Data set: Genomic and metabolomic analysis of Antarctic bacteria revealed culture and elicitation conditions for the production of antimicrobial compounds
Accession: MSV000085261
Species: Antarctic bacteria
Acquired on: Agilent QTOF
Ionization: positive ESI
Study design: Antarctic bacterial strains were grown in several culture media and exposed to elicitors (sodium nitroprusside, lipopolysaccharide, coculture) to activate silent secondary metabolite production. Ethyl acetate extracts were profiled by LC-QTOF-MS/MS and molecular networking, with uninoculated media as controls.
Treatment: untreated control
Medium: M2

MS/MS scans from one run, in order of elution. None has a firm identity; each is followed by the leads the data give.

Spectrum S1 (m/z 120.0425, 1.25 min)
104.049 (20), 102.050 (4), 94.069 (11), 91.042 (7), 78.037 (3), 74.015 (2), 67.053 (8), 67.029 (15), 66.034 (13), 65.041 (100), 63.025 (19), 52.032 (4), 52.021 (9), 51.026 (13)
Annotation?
Ion formula probably C5H7NNaO+. Another ion of the same compound would help confirm this. Some main peaks are unassigned, so the spectrum may be mixed.

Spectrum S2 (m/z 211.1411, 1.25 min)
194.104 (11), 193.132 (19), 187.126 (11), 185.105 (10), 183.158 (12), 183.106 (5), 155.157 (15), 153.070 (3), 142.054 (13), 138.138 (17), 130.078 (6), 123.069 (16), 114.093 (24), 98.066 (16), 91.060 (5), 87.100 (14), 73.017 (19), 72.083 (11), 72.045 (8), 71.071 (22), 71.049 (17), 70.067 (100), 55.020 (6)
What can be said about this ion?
Composition C11H19N2O2+; not identified further. This scan alone may not settle the call. Some main peaks are unassigned, so the spectrum may be mixed.

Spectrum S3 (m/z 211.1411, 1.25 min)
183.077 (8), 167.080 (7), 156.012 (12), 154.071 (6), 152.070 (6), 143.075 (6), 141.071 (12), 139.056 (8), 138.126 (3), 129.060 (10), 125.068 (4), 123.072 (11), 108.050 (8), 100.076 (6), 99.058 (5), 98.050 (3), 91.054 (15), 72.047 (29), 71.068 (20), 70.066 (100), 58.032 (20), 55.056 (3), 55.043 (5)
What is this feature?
Composition C11H19N2O2+; not identified further. This scan alone may not settle the call. Some main peaks are unassigned, so the spectrum may be mixed.

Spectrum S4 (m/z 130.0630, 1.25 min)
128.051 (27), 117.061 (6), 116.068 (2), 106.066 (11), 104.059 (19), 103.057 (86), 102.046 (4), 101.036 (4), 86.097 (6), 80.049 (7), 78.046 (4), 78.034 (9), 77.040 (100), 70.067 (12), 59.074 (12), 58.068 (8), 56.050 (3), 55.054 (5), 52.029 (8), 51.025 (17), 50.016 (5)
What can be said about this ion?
Small ions: 78.034 C5H4N+. Formula: undetermined. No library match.

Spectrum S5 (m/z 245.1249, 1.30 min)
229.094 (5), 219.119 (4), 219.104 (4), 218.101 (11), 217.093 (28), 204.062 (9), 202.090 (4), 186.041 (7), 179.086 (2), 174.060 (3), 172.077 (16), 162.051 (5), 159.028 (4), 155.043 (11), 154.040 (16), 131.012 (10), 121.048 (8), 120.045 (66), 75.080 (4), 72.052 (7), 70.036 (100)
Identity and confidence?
Ion formula probably C14H17N2O2+. This scan alone may not settle the call.

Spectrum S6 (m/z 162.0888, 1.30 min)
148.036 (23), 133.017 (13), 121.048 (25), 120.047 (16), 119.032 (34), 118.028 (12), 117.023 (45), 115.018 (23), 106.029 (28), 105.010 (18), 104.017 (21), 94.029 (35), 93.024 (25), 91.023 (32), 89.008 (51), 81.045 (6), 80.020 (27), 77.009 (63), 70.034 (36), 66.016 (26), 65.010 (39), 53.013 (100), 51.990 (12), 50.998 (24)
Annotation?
Formula: undetermined. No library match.

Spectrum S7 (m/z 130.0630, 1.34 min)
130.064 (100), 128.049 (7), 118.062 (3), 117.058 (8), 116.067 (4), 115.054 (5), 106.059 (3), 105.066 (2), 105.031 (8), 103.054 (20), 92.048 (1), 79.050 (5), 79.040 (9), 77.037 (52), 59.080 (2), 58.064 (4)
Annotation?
Formula: undetermined. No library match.

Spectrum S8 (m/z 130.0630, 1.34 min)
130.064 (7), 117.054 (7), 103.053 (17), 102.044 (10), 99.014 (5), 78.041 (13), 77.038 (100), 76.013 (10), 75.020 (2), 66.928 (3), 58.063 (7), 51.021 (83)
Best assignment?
Losses from the precursor: HCN to 103.053. Small ions: 117.054 C5H9O3+. Formula: undetermined. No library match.

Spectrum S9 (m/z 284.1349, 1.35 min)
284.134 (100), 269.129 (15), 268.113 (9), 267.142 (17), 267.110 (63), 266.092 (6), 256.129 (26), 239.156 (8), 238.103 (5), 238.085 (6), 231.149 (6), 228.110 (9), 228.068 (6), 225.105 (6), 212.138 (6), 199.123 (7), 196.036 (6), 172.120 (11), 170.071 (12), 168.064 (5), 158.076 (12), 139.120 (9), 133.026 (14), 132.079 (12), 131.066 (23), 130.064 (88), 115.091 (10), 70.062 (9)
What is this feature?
Losses from the precursor: NH3 to 267.110. Formula: undetermined. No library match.

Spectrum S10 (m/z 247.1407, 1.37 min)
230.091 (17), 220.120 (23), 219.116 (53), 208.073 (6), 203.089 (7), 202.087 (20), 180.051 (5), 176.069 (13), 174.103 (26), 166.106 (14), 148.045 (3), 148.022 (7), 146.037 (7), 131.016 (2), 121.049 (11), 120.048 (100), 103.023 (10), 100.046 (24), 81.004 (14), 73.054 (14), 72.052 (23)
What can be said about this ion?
Ion formula probably C14H19N2O2+. This scan alone may not settle the call.

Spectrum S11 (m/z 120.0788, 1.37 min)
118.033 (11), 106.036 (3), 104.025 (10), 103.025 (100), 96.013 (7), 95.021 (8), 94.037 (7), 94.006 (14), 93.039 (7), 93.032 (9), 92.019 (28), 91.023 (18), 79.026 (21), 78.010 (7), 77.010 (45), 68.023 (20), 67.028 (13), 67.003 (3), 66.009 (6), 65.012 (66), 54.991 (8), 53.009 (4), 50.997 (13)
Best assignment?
Formula: undetermined. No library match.

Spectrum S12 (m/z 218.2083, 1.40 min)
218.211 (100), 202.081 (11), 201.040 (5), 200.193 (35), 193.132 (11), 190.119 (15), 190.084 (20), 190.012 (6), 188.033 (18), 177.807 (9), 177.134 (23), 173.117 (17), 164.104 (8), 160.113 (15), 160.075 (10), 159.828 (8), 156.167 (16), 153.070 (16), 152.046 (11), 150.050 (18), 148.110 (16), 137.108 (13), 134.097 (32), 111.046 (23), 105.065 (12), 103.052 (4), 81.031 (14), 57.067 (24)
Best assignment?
Composition C12H28NO2+; not identified further. This scan alone may not settle the call. Some main peaks are unassigned, so the spectrum may be mixed.

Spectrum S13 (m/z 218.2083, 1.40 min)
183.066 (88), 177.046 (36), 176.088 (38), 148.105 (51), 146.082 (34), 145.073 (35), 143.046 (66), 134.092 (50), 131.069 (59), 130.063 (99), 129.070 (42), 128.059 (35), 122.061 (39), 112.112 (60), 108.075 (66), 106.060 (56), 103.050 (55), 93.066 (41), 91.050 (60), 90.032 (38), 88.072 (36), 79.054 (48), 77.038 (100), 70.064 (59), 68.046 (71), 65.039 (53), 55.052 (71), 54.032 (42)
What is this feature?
Ion formula probably C12H28NO2+. This scan alone may not settle the call. Some main peaks are unassigned, so the spectrum may be mixed.

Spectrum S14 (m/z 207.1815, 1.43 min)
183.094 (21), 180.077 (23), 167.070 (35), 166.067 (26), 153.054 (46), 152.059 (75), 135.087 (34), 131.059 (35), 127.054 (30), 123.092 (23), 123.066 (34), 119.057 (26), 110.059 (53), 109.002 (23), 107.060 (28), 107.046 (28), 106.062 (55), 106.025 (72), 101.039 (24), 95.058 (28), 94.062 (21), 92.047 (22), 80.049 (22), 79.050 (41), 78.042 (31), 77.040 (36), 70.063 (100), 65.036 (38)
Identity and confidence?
Formula: undetermined. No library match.

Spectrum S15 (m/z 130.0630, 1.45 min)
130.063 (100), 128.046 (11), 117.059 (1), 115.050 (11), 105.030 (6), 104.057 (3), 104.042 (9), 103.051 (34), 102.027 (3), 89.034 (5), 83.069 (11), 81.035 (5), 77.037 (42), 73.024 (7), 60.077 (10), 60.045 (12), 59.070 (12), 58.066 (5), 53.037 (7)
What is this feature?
Small ions: 60.045 C2H6NO+, 58.066 C3H8N+. Formula: undetermined. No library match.

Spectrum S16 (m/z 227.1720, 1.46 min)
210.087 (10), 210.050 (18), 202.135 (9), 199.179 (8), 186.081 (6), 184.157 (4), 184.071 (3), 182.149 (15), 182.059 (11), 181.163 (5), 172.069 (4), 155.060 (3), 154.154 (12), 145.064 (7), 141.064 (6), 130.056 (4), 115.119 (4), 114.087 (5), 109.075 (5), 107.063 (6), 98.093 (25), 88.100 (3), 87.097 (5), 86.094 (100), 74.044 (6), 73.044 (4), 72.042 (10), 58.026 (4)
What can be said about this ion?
Composition C12H23N2O2+; not identified further. This scan alone may not settle the call. Some main peaks are unassigned, so the spectrum may be mixed.

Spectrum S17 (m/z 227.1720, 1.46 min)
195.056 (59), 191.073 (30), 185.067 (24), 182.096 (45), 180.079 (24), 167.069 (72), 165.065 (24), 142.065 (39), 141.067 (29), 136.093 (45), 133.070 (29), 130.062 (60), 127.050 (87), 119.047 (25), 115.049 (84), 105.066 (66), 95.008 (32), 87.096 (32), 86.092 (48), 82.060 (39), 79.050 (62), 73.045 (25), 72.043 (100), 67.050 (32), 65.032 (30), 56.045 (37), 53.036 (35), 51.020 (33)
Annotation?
Ion formula probably C12H23N2O2+. This scan alone may not settle the call. Some main peaks are unassigned, so the spectrum may be mixed.

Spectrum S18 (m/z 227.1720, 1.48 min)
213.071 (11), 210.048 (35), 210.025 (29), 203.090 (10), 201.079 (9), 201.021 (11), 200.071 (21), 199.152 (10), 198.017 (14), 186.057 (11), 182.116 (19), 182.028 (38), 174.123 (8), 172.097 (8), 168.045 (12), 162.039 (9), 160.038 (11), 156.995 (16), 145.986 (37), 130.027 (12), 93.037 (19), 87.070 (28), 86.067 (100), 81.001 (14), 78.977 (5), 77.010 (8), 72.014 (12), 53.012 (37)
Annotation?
Ion formula probably C12H23N2O2+. This scan alone may not settle the call. Some main peaks are unassigned, so the spectrum may be mixed.

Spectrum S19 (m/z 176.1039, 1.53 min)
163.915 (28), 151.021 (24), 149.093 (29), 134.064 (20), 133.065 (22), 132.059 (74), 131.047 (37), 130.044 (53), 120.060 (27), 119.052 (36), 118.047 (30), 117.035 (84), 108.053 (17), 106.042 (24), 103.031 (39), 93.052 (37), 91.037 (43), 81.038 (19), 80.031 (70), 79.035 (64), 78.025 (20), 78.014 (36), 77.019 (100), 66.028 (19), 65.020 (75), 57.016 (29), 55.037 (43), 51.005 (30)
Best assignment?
Losses from the precursor: HCN to 149.093, C2H7N to 131.047. Formula: undetermined. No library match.
